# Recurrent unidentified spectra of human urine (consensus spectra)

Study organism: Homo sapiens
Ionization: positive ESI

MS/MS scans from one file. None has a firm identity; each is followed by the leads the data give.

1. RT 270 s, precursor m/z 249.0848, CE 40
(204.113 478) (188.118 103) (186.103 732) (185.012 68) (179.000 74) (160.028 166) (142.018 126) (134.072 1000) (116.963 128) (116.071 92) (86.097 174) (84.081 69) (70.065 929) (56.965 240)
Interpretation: Fragments with one fitting formula: 116.071 C5H10NO2+, 86.097 C5H12N+, 84.081 C5H10N+, 70.065 C4H8N+. Commonly read as 86.097 (leucine or isoleucine immonium), 70.065 (proline immonium), though other structures fit. Formula: undetermined. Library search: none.

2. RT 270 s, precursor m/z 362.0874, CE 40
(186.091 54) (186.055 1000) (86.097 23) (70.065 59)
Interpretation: Best ion formula, uncertain: C17H16NO8+.
Annotated peaks: 70.065 = C4H8N+; 186.055 = C11H8NO2+; 186.091 = C12H12NO+

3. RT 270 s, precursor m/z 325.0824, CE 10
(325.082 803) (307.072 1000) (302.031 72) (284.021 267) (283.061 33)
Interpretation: Losses from the precursor: H2O to 307.072. Candidate ion formulas, none certain: C17H13N2O5+ 0.88. The first would be C17H12N2O5 as [M+H]+. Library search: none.

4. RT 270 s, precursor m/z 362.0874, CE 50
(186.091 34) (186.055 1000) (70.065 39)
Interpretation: Best ion formula, uncertain: C17H16NO8+.
Annotated peaks: 186.055 = C11H8NO2+

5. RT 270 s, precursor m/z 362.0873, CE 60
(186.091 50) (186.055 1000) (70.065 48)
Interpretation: Best ion formula, uncertain: C17H16NO8+.
Annotated peaks: 70.065 = C4H8N+; 186.055 = C11H8NO2+; 186.091 = C12H12NO+

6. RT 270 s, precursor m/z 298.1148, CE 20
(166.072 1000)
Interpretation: Best ion formula, uncertain: C11H16N5O5+. This scan alone may not settle the call.
Annotated peaks: 166.072 = C6H8N5O+

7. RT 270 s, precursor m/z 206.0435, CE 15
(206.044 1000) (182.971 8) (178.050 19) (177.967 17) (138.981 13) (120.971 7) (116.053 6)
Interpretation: Likely inorganic or metal-containing ion.

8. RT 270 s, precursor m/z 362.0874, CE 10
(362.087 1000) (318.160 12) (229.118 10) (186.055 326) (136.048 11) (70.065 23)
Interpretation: Best ion formula, uncertain: C17H16NO8+.
Annotated peaks: 70.065 = C4H8N+; 186.055 = C11H8NO2+; 362.087 = C17H16NO8+ precursor

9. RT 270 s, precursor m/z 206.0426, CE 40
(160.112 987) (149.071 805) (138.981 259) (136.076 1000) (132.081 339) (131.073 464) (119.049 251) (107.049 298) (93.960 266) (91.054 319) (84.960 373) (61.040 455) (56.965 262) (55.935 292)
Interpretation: Fragments with one fitting formula: 107.049 C7H7O+. Formula: undetermined. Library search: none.

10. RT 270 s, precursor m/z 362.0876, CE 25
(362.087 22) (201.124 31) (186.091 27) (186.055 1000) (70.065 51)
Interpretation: Best ion formula, uncertain: C17H16NO8+.
Annotated peaks: 70.065 = C4H8N+; 186.055 = C11H8NO2+; 362.087 = C17H16NO8+ precursor

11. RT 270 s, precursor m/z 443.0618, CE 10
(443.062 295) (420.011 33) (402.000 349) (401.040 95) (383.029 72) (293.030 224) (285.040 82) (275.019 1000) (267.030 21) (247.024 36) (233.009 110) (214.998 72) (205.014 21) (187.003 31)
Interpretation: Best ion formula, uncertain: C21H15O11+.
Annotated peaks: 275.019 = C13H7O7+; 285.040 = C15H9O6+; 293.030 = C13H9O8+; 443.062 = C21H15O11+ precursor

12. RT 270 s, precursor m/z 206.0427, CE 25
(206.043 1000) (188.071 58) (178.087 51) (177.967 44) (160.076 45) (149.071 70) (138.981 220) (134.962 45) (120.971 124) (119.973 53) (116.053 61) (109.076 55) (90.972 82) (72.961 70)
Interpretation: Formula: undetermined. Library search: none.

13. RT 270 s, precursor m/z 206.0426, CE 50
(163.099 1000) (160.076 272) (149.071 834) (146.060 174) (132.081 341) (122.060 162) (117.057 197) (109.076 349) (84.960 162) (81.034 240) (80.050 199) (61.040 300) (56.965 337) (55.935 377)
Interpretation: Fragments with one fitting formula: 122.060 C7H8NO+, 81.034 C5H5O+, 80.050 C5H6N+. Formula: undetermined. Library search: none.

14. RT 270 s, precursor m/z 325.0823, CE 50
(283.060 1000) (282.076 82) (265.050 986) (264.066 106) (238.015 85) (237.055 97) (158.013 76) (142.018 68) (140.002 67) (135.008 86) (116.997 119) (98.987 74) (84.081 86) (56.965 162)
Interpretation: Reads as calcium adduct ion (CaC11H17N4O5+).

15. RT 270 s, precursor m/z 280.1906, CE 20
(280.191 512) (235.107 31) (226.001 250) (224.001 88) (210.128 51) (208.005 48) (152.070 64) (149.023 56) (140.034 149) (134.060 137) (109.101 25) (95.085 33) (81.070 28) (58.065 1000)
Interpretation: [M+H]+ of C16H25NO3; best candidate, uncertain: Axomadol, COc1cccc(C2(O)CC(O)CCC2CN(C)C)c1.
Annotated peaks: 58.065 = C3H8N+; 134.060 = C8H8NO+; 140.034 = C6H6NO3+; 149.023 = C8H5O3+; 152.070 = C8H10NO2+; 210.128 = C15H16N+ (loss of CH10O3); 280.191 = C16H26NO3+ precursor

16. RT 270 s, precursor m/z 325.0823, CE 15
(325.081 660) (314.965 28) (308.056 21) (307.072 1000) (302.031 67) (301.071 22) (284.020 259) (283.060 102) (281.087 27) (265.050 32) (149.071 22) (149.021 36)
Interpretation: Losses from the precursor: H2O to 307.072. Candidate ion formulas, none certain: C17H13N2O5+ 0.91; C9H17N4O7S+ 0.08. The first would be C17H12N2O5 as [M+H]+. If C17H13N2O5+: fragments: 307.072 C17H11N2O4+, 283.060 C16H11O5+. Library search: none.

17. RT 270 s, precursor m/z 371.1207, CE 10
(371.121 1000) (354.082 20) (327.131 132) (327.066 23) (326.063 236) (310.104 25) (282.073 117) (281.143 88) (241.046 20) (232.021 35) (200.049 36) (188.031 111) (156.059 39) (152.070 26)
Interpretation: Best ion formula, uncertain: C15H23N4O3S2+.
Annotated peaks: 152.070 = C8H10NO2+; 156.059 = C6H10N3S+; 188.031 = C6H10N3S2+; 200.049 = C7H10N3O2S+; 232.021 = C7H10N3O2S2+; 241.046 = C10H13N2OS2+; 281.143 = C13H21N4OS+ (loss of C2H2O2S); 282.073 = C12H16N3OS2+ (loss of C3H7NO2); 310.104 = C14H20N3OS2+ (loss of CH3NO2); 326.063 = C13H16N3O3S2+ (loss of C2H7N); 327.131 = C14H23N4OS2+ (loss of CO2); 371.121 = C15H23N4O3S2+ precursor

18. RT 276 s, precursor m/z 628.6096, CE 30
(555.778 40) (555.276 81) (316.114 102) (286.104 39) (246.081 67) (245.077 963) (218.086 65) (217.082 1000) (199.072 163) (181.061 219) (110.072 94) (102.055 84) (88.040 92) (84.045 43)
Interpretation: Fragments with one fitting formula: 110.072 C5H8N3+, 102.055 C4H8NO2+, 88.040 C3H6NO2+. Formula: undetermined. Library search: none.

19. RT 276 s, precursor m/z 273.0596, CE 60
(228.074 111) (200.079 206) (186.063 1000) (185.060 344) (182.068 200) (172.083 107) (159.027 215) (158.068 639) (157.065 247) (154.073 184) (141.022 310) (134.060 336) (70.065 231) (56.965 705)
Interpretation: Composition C10H10N4NaO4+; not identified further. This scan alone may not settle the call.

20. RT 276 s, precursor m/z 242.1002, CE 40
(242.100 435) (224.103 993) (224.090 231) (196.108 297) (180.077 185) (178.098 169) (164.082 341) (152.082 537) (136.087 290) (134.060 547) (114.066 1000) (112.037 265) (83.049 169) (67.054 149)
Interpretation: Best ion formula, uncertain: C9H17NNaO5+. The call may need more than this one scan.

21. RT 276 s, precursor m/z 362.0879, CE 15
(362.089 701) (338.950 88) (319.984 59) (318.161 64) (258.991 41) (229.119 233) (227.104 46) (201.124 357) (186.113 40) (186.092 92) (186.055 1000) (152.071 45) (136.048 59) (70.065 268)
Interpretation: Losses from the precursor: C6H8O6 to 186.055. Fragments with one fitting formula: 70.065 C4H8N+. Commonly read as 70.065 (proline immonium), though other structures fit. Formula: undetermined. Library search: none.

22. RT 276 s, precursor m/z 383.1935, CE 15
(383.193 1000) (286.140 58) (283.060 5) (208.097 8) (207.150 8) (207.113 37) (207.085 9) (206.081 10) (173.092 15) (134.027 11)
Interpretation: C17H27N4O6+; most likely C17H26N4O6 as [M+H]+. No structure assigned. This scan alone may not settle the call.
Annotated peaks: 173.092 = C7H13N2O3+; 206.081 = C11H12NO3+; 207.113 = C11H15N2O2+; 207.150 = C12H19N2O+; 208.097 = C11H14NO3+; 286.140 = C12H20N3O5+ (loss of C5H7NO); 383.193 = C17H27N4O6+ precursor
Ranked candidates for C17H26N4O6 [M+H]+: O=C(O)C1CCCN1C(=O)CNC(=O)C1CC(O)CN1C(=O)C1CCCN1 (in silico) 16%; other 84%

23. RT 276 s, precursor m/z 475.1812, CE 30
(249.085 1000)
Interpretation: Composition C20H28N4NaO8+; not identified further. This scan alone may not settle the call.
Annotated peaks: 249.085 = C10H14N2NaO4+

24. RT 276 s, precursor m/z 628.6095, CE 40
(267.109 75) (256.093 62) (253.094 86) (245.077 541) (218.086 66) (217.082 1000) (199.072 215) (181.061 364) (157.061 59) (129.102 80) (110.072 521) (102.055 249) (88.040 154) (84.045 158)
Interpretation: Fragments with one fitting formula: 157.061 C6H9N2O3+, 129.102 C6H13N2O+, 110.072 C5H8N3+, 102.055 C4H8NO2+, 88.040 C3H6NO2+, 84.045 C4H6NO+. Commonly read as 110.072 (histidine immonium), 84.045 (glutamate or glutamine fragment), though other structures fit. Formula: undetermined. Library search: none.

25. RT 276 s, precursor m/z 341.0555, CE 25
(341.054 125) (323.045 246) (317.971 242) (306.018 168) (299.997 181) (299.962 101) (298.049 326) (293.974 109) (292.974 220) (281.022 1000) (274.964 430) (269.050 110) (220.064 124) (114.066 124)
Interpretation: Losses from the precursor: H2O to 323.045, H2O + NH3 to 306.018, HNCO to 298.049. Fragments with one fitting formula: 114.066 C4H8N3O+. Formula: undetermined. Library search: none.

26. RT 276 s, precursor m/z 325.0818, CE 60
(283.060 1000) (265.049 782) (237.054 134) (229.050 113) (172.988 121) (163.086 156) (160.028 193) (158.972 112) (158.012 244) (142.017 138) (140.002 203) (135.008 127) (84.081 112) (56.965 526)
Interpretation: Reads as calcium adduct ion (CaC11H17N4O5+).

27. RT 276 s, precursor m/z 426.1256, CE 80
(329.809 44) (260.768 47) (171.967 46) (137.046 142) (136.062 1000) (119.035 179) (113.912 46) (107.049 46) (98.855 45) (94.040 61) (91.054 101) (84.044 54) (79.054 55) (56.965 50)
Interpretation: Fragments with one fitting formula: 137.046 C5H5N4O+, 136.062 C5H6N5+, 119.035 C5H3N4+, 94.040 C4H4N3+, 91.054 C7H7+, 84.044 C4H6NO+, 79.054 C6H7+. Commonly read as 136.062 (protonated adenine), though other structures fit. Candidate ion formulas, none certain: C16H20N5O9+ 0.12. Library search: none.

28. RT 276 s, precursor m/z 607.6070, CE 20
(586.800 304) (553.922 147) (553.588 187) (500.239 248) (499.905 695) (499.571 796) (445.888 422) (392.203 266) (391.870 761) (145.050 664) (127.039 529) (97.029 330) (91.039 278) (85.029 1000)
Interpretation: Fragments with one fitting formula: 145.050 C6H9O4+, 127.039 C6H7O3+, 97.029 C5H5O2+, 91.039 C3H7O3+, 85.029 C4H5O2+. Formula: undetermined. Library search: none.

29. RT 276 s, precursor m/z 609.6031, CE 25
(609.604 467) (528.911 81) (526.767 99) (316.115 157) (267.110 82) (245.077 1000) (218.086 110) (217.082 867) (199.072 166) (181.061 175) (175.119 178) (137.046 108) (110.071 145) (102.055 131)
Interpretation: Fragments with one fitting formula: 137.046 C5H5N4O+, 110.071 C5H8N3+, 102.055 C4H8NO2+. Formula: undetermined. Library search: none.
